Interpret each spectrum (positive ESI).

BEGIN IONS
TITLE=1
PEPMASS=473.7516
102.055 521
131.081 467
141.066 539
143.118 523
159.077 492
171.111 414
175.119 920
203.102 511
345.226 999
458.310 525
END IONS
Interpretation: Small ions: 159.077 C6H11N2O3+, 143.118 C7H15N2O+, 141.066 C6H9N2O2+, 131.081 C5H11N2O2+, 102.055 C4H8NO2+. RT 147 s.

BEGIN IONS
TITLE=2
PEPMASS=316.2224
84.045 75 C4H6NO+
86.097 619 C5H12N+
110.072 263 C5H8N3+
128.108 98 C7H14NO+ loss of C8H16N2O3
157.061 130 C6H9N2O3+ loss of C9H21NO
158.090 72
173.129 999 C8H17N2O2+ loss of C7H13NO2
175.117 157
201.121 103
209.103 77
END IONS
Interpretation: Ion C15H30N3O4+, likely [M+H]+ of C15H29N3O4; structure open. A better scan would help confirm this. Confidence 0.80. RT 147 s.

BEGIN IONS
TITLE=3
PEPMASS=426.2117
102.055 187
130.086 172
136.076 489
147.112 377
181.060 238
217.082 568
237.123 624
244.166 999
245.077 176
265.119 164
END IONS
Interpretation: Small ions: 147.112 C6H15N2O2+, 136.076 C8H10NO+, 102.055 C4H8NO2+. RT 148 s.

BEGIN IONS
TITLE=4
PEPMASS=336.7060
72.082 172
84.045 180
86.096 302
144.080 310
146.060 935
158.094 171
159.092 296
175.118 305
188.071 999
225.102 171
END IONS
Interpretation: Small ions: 86.096 C5H12N+, 84.045 C4H6NO+. RT 148 s.

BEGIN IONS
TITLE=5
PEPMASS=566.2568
86.097 154 C5H12N+
102.055 354 C4H8NO2+
110.072 339 C5H8N3+
136.075 417 C8H10NO+
201.087 999 C8H13N2O4+
337.198 314
365.193 185
422.212 178
465.259 153 C22H35N5O6+•
493.250 258
END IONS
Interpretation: Best ion formula, uncertain: C24H36N7O9+. Confidence 0.58. RT 150 s.

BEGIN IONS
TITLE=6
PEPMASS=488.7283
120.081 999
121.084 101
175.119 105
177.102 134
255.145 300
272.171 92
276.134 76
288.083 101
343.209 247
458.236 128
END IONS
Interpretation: No annotation. RT 151 s.

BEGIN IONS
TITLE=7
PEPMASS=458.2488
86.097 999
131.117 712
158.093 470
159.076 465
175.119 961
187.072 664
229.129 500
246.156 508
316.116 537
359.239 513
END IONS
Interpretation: Small ions: 159.076 C6H11N2O3+, 158.093 C6H12N3O2+. RT 151 s.

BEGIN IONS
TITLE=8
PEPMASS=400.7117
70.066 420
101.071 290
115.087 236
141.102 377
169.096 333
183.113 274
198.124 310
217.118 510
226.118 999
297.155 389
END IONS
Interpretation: Small ions: 141.102 C7H13N2O+, 115.087 C5H11N2O+, 101.071 C4H9N2O+. RT 152 s.

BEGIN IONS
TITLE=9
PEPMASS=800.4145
217.117 199 C9H17N2O4+
226.119 229 C10H16N3O3+
297.156 450 C13H21N4O4+
325.187 214
396.224 524
483.256 210
566.294 563
567.297 180
584.304 385
800.415 999 C34H58N9O13+ precursor
END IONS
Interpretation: Best ion formula, uncertain: C34H58N9O13+. Confidence 0.69. RT 152 s.

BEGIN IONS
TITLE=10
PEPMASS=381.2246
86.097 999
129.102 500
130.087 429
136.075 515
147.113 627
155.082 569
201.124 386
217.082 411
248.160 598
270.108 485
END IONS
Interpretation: Small ions: 155.082 C7H11N2O2+, 147.113 C6H15N2O2+, 130.087 C6H12NO2+. RT 153 s.

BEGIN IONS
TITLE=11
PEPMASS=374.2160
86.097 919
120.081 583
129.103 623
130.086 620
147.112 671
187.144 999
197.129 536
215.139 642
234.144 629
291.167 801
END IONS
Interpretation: Small ions: 130.086 C6H12NO2+, 86.097 C5H12N+. RT 154 s.

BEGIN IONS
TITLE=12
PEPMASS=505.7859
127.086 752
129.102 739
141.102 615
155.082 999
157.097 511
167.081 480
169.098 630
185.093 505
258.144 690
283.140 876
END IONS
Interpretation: Small ions: 169.098 C8H13N2O2+, 155.082 C7H11N2O2+. RT 154 s.

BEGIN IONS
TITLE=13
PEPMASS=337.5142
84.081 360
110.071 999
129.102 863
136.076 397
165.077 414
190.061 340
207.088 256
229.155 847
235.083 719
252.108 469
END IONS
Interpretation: Small ions: 110.071 C5H8N3+, 84.081 C5H10N+. RT 156 s.

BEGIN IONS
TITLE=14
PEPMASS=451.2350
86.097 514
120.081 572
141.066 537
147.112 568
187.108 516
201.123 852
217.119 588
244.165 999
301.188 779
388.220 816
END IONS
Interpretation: Small ions: 147.112 C6H15N2O2+, 141.066 C6H9N2O2+. RT 156 s.

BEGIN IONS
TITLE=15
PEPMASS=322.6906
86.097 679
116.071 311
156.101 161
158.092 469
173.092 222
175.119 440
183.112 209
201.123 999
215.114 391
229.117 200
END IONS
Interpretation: Small ions: 116.071 C5H10NO2+, 86.097 C5H12N+. RT 158 s.

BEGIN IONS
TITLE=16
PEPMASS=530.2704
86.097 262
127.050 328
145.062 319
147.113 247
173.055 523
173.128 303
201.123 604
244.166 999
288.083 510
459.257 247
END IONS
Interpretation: Small ions: 147.113 C6H15N2O2+, 127.050 C5H7N2O2+. RT 158 s.

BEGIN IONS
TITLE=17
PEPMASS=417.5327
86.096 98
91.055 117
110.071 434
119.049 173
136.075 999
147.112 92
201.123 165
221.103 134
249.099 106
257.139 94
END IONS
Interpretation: Small ions: 147.112 C6H15N2O2+, 136.075 C8H10NO+, 110.071 C5H8N3+, 91.055 C7H7+, 86.096 C5H12N+. RT 159 s.

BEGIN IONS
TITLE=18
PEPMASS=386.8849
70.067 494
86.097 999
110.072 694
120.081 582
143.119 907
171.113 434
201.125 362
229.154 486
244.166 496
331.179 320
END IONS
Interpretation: Small ions: 171.113 C8H15N2O2+. RT 160 s.

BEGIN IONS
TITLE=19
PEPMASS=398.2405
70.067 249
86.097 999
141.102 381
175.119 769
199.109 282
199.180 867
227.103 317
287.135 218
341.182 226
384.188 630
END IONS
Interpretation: Small ions: 141.102 C7H13N2O+, 86.097 C5H12N+. Formula candidates: C18H32N5O5+, score 0.11. RT 160 s.

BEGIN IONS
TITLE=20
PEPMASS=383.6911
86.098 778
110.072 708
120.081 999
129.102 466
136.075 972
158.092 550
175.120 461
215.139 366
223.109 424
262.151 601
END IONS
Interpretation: Small ions: 158.092 C6H12N3O2+, 136.075 C8H10NO+. RT 160 s.

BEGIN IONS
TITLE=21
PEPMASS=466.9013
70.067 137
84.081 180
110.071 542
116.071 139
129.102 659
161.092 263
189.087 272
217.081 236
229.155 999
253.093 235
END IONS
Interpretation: Small ions: 161.092 C6H13N2O3+, 116.071 C5H10NO2+, 110.071 C5H8N3+. RT 163 s.

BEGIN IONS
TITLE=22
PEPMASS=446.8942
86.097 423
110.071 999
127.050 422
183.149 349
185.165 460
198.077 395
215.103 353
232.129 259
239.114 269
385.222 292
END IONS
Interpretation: Small ions: 127.050 C5H7N2O2+, 110.071 C5H8N3+. RT 163 s.

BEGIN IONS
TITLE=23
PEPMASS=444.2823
86.097 480 C5H12N+
110.071 999 C5H8N3+
127.051 481 C5H7N2O2+
152.070 319 C8H10NO2+
183.150 411 C10H19N2O+
185.165 639 C10H21N2O+
198.077 469
215.103 418 C9H15N2O4+
232.129 328 C9H18N3O4+
385.220 283 C18H31N3O6+•
END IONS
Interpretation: Ion C20H38N5O6+, likely [M+H]+ of C20H37N5O6; structure open. Class: Polypeptides. A better scan would help confirm this. Confidence 0.89. RT 163 s.

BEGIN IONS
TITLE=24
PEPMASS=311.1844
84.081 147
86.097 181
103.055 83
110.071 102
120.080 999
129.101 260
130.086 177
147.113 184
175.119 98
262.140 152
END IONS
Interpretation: Small ions: 147.113 C6H15N2O2+, 130.086 C6H12NO2+, 110.071 C5H8N3+, 86.097 C5H12N+, 84.081 C5H10N+. RT 163 s.

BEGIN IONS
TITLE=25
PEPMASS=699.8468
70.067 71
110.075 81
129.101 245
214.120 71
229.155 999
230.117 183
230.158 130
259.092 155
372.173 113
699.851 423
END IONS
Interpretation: No annotation. RT 165 s.

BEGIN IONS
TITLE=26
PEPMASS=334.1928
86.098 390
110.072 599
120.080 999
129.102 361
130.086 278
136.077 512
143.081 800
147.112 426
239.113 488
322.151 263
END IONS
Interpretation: Small ions: 130.086 C6H12NO2+. RT 165 s.

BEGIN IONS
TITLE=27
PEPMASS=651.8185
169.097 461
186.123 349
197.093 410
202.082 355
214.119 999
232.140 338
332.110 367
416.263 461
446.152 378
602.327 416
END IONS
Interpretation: Small ions: 169.097 C8H13N2O2+. RT 166 s.

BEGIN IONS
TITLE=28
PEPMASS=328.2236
70.067 188
86.097 167 C5H12N+
110.072 50 C5H8N3+
120.081 78
169.135 61
175.118 58
182.048 66
208.026 49
215.139 999 C10H19N2O3+ loss of C6H11NO
216.142 94
END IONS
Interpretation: Ion C16H30N3O4+, likely [M+H]+ of C16H29N3O4; structure open. A better scan would help confirm this. Confidence 0.93. RT 166 s.
Ranked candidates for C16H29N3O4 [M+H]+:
  18% Pro-Val-Ile, CCC(C)C(NC(=O)C(NC(=O)C1CCCN1)C(C)C)C(=O)O
  82% something else

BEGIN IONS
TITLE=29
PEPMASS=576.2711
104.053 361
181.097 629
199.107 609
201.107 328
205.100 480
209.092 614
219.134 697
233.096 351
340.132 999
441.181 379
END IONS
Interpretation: Not annotated. RT 166 s.

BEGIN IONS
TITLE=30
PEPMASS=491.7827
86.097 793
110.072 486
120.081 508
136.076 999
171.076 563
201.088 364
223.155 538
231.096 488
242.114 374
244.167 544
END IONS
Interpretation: Small ions: 171.076 C7H11N2O3+, 136.076 C8H10NO+, 86.097 C5H12N+. RT 167 s.

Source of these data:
Species: Mus musculus
MS platform: impact
Method: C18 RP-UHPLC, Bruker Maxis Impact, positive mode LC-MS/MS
Keywords: GNPS, Metabolomics, mus musculus
